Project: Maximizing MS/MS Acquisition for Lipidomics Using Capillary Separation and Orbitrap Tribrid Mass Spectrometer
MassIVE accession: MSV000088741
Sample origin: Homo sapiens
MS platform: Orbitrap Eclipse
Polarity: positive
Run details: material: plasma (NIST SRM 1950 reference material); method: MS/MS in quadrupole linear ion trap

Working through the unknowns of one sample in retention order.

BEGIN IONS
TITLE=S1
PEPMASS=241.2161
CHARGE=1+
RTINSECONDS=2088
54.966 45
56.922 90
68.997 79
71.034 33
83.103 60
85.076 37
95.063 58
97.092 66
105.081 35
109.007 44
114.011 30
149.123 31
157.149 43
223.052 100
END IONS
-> Ion formula probably C15H29O2+. Much of the strong signal is not assigned to this ion.

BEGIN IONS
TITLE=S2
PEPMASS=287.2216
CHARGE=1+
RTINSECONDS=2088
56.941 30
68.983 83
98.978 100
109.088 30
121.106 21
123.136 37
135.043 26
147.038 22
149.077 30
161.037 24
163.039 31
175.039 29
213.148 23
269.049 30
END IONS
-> Ion formula probably C16H31O4+. Much of the strong signal is not assigned to this ion.

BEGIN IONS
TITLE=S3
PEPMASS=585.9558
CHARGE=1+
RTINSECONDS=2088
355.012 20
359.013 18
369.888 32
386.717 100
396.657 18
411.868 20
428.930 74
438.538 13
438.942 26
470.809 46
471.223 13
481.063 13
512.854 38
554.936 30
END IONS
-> Reads as inorganic or metal-containing ion.
